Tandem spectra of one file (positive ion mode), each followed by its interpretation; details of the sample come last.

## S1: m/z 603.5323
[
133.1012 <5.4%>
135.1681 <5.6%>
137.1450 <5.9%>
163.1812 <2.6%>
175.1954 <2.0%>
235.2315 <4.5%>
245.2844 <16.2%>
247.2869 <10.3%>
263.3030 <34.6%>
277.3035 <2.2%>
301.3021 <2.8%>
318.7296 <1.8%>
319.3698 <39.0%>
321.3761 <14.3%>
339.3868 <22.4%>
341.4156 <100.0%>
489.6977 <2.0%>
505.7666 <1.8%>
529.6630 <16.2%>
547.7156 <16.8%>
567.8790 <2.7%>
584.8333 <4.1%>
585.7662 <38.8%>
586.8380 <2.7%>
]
Ion formula C39H71O4+; adduct and structure open. This scan alone may not settle the call. tR 3476 s.

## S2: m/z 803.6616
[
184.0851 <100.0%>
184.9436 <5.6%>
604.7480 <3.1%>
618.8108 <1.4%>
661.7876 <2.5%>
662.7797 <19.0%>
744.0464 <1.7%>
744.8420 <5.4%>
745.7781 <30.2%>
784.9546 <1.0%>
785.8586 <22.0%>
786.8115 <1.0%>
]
Likely the lipid SM 40:1;O3 (C45H91N2O7P, [M+H]+). This scan alone may not settle the call. tR 3436 s.

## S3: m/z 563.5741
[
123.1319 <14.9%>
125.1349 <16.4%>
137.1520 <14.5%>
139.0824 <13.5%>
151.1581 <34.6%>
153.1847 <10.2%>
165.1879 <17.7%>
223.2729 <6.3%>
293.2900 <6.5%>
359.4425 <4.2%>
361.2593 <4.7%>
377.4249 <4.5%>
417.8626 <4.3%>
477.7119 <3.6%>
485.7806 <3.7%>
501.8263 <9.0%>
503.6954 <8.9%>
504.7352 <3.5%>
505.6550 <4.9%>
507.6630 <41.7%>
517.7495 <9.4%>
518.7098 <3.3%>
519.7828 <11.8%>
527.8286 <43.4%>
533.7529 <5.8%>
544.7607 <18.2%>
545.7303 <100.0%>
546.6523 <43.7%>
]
Likely inorganic or metal-containing ion. tR 3474 s.

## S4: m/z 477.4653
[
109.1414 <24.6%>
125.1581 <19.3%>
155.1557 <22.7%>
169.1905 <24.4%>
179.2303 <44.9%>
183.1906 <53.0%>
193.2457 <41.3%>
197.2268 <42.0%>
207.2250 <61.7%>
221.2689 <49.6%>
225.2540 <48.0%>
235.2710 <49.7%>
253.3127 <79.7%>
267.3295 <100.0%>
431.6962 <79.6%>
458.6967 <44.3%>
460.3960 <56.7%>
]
Ion formula C32H61O2+; adduct and structure open. This scan alone may not settle the call. Some main peaks are unassigned, so the spectrum may be mixed. tR 3455 s.

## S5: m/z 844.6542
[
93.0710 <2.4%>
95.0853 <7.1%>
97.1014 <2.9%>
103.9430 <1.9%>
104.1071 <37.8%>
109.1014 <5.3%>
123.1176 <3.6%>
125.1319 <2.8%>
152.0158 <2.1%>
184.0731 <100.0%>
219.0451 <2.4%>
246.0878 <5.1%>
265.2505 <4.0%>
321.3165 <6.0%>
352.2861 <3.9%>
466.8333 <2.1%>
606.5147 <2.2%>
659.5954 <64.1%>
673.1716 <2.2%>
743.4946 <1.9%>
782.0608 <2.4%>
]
Fragments with one fitting formula: 109.1014 C8H13+, 104.1071 C5H14NO+, 95.0853 C7H11+. Formula: undetermined. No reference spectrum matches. tR 3473 s.

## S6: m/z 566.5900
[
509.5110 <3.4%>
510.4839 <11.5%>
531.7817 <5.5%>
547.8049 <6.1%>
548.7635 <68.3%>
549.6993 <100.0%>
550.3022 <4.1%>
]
Likely inorganic or metal-containing ion. tR 3437 s.

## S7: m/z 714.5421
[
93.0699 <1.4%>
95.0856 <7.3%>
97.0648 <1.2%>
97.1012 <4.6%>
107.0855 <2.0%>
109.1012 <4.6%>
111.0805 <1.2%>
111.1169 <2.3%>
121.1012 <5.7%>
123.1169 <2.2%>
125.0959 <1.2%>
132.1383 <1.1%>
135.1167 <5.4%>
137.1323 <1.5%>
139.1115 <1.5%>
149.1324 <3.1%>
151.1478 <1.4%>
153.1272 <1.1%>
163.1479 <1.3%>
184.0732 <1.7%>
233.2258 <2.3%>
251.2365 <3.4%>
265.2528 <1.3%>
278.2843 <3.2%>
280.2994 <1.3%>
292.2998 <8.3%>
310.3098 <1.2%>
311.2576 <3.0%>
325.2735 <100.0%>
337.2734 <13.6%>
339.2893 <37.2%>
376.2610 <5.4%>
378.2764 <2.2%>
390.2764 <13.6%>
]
Likely formula C40H76NO7P ([M+H]+, ion C40H77NO7P+). Likely class: Glycerophospholipids. tR 3445 s.
Peaks: m/z 95.0856 C7H11+ | m/z 97.1012 C7H13+ | m/z 109.1012 C8H13+ | m/z 121.1012 C9H13+ | m/z 135.1167 C10H15+ | m/z 292.2998 C20H38N+ | m/z 325.2735 C20H37O3+ | m/z 337.2734 C21H37O3+ | m/z 339.2893 C21H39O3+ | m/z 376.2610 C19H39NO4P+ | m/z 390.2764 C20H41NO4P+

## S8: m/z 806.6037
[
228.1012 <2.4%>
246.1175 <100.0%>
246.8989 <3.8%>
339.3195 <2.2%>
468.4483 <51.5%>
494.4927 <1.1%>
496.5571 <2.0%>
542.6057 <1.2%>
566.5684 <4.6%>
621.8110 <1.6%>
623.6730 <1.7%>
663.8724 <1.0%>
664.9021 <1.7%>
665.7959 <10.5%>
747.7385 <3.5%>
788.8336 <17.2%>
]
Ion formula probably C47H85NO7P+. tR 3468 s.
Peaks: m/z 566.5684 C40H72N+

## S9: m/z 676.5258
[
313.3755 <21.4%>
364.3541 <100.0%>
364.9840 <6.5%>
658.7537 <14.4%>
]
Ion formula C37H75NO7P+; adduct and structure open. This scan alone may not settle the call. tR 3480 s.

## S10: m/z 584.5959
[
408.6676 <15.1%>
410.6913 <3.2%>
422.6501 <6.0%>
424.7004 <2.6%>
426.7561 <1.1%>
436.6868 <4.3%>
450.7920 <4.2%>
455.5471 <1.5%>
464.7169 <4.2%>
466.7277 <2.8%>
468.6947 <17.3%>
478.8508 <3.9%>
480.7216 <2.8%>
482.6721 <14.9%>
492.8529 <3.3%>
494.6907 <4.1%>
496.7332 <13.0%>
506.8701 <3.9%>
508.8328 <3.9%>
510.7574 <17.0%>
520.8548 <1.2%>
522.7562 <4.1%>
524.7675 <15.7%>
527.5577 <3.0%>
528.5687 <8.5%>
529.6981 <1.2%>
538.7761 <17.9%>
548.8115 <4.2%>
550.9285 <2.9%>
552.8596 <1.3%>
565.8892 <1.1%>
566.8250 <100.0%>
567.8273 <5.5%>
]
Likely inorganic or metal-containing ion. tR 3463 s.

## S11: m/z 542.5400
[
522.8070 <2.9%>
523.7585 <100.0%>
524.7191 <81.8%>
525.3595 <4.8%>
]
Likely inorganic or metal-containing ion. tR 3461 s.

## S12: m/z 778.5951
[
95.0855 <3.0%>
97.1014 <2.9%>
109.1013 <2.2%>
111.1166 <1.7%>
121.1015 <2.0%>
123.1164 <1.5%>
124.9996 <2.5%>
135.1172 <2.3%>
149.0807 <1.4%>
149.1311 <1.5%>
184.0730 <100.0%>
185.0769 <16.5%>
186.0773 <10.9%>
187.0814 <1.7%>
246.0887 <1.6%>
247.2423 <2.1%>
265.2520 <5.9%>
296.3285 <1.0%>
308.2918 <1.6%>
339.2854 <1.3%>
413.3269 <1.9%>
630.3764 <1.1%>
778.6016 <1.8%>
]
Likely the lipid PS O-36:0 (C42H84NO9P, [M+H]+). tR 3439 s.
Peaks: m/z 184.0730 C5H15NO4P+ | m/z 265.2520 C18H33O+ | m/z 778.6016 precursor

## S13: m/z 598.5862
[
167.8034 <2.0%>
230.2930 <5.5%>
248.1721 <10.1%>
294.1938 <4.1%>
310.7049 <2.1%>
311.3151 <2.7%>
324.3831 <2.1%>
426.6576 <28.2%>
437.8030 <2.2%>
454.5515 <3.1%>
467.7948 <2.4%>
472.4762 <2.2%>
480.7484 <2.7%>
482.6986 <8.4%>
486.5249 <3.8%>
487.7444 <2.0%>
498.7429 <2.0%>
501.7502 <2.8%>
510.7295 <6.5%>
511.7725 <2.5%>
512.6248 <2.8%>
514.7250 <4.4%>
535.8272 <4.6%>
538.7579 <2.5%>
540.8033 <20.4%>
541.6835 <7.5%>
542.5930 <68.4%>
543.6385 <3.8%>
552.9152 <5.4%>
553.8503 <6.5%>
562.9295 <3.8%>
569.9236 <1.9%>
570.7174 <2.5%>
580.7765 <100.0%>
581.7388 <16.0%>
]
Likely inorganic or metal-containing ion. tR 3460 s.

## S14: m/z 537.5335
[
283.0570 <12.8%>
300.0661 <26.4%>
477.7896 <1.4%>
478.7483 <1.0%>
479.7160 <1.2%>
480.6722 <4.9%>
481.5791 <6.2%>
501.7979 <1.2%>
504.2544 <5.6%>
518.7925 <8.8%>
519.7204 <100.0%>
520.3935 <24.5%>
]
Likely inorganic or metal-containing ion. tR 3479 s.

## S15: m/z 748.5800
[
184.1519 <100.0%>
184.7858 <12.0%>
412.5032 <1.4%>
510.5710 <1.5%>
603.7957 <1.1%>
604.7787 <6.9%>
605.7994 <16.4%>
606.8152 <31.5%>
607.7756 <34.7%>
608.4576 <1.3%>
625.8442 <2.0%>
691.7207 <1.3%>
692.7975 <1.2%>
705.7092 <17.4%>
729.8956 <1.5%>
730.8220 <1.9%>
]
Ion formula probably C41H83NO8P+. This scan alone may not settle the call. Some main peaks are unassigned, so the spectrum may be mixed. tR 3439 s.

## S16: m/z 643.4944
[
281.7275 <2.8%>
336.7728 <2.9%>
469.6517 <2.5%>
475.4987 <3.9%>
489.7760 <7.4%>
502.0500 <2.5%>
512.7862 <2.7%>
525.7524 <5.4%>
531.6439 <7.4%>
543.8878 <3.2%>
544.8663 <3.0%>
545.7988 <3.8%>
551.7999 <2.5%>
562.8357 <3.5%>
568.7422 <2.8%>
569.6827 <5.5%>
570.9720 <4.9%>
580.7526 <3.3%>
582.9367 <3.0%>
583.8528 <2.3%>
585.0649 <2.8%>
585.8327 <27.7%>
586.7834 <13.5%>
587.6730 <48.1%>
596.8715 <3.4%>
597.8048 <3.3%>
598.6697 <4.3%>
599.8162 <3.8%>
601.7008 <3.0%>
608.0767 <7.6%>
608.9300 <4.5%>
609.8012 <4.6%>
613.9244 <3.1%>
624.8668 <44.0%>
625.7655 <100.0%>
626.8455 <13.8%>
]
Ion formula probably C40H67O6+. This scan alone may not settle the call. tR 3470 s.

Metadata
Species: Homo sapiens
Acquired on: LTQ Orbitrap Velos
Sample: method: lipidomics LC-MS/MS positive mode, HSS T3 column, LTQ Orbitrap Velos; material: primary human airway epithelial cells; treatment: icMERS-CoV infection; time: 24 h
Project: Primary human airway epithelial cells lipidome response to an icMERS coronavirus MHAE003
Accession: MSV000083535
